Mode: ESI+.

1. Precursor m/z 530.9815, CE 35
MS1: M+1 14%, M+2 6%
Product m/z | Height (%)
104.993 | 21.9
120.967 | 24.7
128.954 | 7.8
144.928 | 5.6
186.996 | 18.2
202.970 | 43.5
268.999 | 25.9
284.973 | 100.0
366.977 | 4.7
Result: Reads as inorganic or metal-containing ion. Retention time: 7.5 min.

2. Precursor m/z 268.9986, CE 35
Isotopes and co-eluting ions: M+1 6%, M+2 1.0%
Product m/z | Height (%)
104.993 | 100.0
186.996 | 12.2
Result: Probably not a sample metabolite as such: salt cluster ion, C6H9O6Na4+. Retention time: 7.5 min.

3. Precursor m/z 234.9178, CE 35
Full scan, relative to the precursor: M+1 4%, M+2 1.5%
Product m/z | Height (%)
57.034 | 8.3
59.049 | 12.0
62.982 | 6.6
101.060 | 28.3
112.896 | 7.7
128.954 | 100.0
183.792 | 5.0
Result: Reads as inorganic or metal-containing ion. Retention time: 7.6 min.

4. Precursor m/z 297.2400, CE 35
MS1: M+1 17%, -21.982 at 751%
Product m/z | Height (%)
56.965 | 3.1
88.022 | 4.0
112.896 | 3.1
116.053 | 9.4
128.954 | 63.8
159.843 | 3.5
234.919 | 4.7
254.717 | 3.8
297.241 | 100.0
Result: Composition C16H34NaO3+; not identified further. Another ion of the same compound would help confirm this. Retention time: 7.6 min.

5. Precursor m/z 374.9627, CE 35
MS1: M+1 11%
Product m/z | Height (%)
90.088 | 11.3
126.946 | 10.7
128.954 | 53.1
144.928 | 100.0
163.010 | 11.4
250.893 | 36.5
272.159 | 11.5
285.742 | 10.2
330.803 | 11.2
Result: Reads as inorganic or metal-containing ion. A better scan would help confirm this. Retention time: 7.6 min.

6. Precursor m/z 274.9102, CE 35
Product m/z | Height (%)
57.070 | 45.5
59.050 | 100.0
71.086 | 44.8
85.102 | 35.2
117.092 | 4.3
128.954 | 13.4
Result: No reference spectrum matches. No confident formula. The spectrum may be mixed. Retention time: 7.6 min.

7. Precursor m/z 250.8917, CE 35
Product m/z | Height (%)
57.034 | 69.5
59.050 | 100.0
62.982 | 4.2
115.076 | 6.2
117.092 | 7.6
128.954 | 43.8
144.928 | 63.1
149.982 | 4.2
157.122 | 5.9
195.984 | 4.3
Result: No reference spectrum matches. No confident formula. The spectrum may be mixed. Retention time: 7.6 min.

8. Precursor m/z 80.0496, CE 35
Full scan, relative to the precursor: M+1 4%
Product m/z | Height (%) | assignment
50.567 | 1.2 | 
53.039 | 7.6 | C4H5+ (loss of HCN)
56.119 | 1.4 | 
60.364 | 1.2 | 
76.894 | 1.4 | 
80.050 | 100.0 | C5H6N+ (precursor)
Result: Composition C5H6N+; not identified further. Retention time: 7.6 min.

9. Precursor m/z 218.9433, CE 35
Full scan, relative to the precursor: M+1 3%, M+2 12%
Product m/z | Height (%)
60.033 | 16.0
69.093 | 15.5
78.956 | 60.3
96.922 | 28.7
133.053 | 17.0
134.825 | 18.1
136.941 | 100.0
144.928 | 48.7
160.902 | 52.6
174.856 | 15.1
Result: Reads as inorganic or metal-containing ion. Retention time: 7.6 min.

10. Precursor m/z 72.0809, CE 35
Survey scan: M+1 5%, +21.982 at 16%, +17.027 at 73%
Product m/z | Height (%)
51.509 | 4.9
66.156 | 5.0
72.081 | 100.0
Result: Composition C4H10N+; not identified further. A better scan would help confirm this. Retention time: 7.6 min.

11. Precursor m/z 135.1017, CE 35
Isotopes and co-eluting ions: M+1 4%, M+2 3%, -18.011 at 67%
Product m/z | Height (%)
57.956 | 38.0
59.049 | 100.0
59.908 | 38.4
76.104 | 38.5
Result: Likely formula C6H14O3 ([M+H]+, ion C6H15O3+). Much of the strong signal is not assigned to this ion. Retention time: 7.6 min.

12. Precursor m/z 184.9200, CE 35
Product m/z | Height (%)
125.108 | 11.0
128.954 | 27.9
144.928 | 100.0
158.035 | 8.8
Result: Reads as inorganic or metal-containing ion. A better scan would help confirm this. Retention time: 7.6 min.

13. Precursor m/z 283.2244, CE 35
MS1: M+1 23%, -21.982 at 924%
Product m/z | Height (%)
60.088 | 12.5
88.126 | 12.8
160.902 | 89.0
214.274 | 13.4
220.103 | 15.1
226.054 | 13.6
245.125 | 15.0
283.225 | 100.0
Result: Ion formula probably C15H32NaO3+. Another ion of the same compound would help confirm this. Much of the strong signal is not assigned to this ion. Retention time: 7.6 min.

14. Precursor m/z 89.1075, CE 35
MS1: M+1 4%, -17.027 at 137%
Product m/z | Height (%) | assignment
72.081 | 100.0 | C4H10N+ (loss of NH3)
Result: Likely formula C4H12N2 ([M+H]+, ion C4H13N2+). Likely class: Organonitrogen compounds. A better scan would help confirm this. Retention time: 7.6 min.
Candidates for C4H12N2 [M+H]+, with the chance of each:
  Putrescine, NCCCCN 33%
  1,1-Dimethylethylenediamine, CN(C)CCN 4%
  N-Ethylethylenediamine, CCNCCN 4%
  something else 59%

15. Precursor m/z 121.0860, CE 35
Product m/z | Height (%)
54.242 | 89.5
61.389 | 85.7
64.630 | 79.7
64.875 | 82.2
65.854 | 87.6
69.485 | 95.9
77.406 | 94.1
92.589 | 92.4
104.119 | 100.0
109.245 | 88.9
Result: Ion formula probably C5H13O3+. A better scan would help confirm this. Much of the strong signal is not assigned to this ion. The spectrum may be mixed. Retention time: 7.6 min.

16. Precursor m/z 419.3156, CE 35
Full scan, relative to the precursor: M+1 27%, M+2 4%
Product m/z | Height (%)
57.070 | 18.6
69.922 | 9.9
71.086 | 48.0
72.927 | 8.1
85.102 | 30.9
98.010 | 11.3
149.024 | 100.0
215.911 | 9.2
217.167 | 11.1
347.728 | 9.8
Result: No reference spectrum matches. Candidate ion formulas, none certain: C26H43O4+ (score 0.68, explains 59%). Top candidate: [M+H]+ of C26H42O4. Assuming C26H43O4+: fragments: 149.024 C8H5O3+, 85.102 C6H13+, 71.086 C5H11+, 57.070 C4H9+. Retention time: 7.6 min.

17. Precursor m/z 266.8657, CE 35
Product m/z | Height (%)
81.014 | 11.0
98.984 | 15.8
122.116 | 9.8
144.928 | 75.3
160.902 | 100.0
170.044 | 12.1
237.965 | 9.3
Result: Reads as inorganic or metal-containing ion. A better scan would help confirm this. Retention time: 7.6 min.

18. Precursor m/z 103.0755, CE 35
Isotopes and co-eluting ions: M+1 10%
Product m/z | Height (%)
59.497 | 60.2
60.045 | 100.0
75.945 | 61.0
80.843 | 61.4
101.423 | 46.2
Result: Ion formula probably C5H11O2+. A better scan would help confirm this. Much of the strong signal is not assigned to this ion. Retention time: 7.6 min.

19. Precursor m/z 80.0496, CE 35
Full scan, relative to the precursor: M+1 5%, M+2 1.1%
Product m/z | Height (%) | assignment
53.039 | 6.9 | C4H5+ (loss of HCN)
53.091 | 1.2 | 
54.001 | 1.3 | 
80.050 | 100.0 | C5H6N+ (precursor)
Result: Composition C5H6N+; not identified further. A better scan would help confirm this. Retention time: 7.7 min.

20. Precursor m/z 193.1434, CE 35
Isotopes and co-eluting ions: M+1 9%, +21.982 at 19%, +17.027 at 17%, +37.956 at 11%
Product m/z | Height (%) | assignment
51.200 | 4.1 | 
57.034 | 6.6 | C3H5O+
59.050 | 100.0 | C3H7O+
134.464 | 4.3 | 
Result: Composition C9H21O4+; not identified further. Retention time: 7.7 min.
Candidates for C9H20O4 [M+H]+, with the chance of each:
  2-[2-(2-hydroxypropoxy)propoxy]propan-1-ol, CC(O)COC(C)COC(C)CO 30%
  CC(CO)OCCCOCCCO (in silico) 3%
  something else 67%

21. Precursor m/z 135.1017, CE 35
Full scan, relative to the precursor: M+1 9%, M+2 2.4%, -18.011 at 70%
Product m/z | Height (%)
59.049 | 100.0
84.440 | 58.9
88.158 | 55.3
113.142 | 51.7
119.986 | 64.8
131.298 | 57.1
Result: Likely formula C6H14O3 ([M+H]+, ion C6H15O3+). Much of the strong signal is not assigned to this ion. Retention time: 7.7 min.

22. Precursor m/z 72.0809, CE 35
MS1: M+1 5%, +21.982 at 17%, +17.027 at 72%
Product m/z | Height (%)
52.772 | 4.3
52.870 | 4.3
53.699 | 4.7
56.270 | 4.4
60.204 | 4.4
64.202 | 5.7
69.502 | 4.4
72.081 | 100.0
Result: Composition C4H10N+; not identified further. A better scan would help confirm this. Retention time: 7.7 min.

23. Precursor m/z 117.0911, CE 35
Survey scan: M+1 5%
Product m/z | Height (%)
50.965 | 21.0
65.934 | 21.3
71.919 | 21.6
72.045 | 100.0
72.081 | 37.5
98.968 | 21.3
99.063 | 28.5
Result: Ion formula probably C6H13O2+. Possibly formed in the source. Much of the strong signal is not assigned to this ion. Retention time: 7.7 min.

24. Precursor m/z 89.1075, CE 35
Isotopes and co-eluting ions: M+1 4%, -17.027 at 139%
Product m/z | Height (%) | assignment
72.081 | 100.0 | C4H10N+ (loss of NH3)
Result: Likely formula C4H12N2 ([M+H]+, ion C4H13N2+). Likely class: Organonitrogen compounds. Retention time: 7.7 min.
Candidates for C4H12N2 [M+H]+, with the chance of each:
  Putrescine, NCCCCN 30%
  1,1-Dimethylethylenediamine, CN(C)CCN 4%
  N-Ethylethylenediamine, CCNCCN 3%
  something else 63%

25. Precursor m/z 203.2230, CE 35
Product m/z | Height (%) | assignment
51.075 | 6.4 | 
58.065 | 13.0 | C3H8N+
62.982 | 9.1 | 
64.937 | 6.5 | 
84.081 | 55.8 | C5H10N+
99.083 | 6.6 | 
112.113 | 100.0 | 
128.954 | 12.7 | 
129.139 | 63.8 | C7H17N2+ (loss of C3H10N2)
144.178 | 6.5 | 
Result: Composition C10H27N4+; not identified further. Likely class: Organonitrogen compounds. A better scan would help confirm this. The spectrum may be mixed. Retention time: 7.7 min.

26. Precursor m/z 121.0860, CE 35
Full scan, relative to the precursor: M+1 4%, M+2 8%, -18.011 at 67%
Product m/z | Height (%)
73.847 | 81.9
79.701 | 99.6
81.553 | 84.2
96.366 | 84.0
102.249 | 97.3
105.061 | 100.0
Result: Ion formula probably C5H13O3+. A better scan would help confirm this. Much of the strong signal is not assigned to this ion. Retention time: 7.7 min.

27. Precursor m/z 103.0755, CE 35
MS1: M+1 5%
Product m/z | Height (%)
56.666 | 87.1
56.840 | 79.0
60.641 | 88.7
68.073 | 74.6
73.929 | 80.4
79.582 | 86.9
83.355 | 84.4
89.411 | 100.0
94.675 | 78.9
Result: Ion formula probably C5H11O2+. A better scan would help confirm this. Much of the strong signal is not assigned to this ion. Retention time: 7.7 min.

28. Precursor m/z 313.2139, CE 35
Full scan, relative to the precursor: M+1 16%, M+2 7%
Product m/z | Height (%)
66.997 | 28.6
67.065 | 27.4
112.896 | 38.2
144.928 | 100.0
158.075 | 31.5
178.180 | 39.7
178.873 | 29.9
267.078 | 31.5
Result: Composition C16H34KO3+; not identified further. Another ion of the same compound would help confirm this. Much of the strong signal is not assigned to this ion. Retention time: 7.7 min.

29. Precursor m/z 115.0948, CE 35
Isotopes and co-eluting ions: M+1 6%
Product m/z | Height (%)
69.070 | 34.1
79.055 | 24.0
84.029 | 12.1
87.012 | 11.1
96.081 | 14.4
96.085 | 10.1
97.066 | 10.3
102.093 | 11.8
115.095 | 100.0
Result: [M+H]+ of C6H11NO; best candidate, uncertain: Caprolactam, OC1=NCCCCC1. What was isolated is the M+1 isotope of that ion. Retention time: 7.7 min.

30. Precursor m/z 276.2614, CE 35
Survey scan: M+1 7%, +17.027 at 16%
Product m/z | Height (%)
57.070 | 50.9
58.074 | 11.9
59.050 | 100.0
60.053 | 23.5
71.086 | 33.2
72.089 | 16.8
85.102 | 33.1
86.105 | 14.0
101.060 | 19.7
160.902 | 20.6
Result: Likely formula C16H34O3 ([M+H]+, ion C16H35O3+). What was isolated is the M+1 isotope of that ion. Retention time: 7.7 min.

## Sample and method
Organism or sample type: Vibrio cholerae
Instrument: Thermo Fusion Orbitrap
Method: hilic pos
Strain: N16961 background
Material: bacterial cells
Sample: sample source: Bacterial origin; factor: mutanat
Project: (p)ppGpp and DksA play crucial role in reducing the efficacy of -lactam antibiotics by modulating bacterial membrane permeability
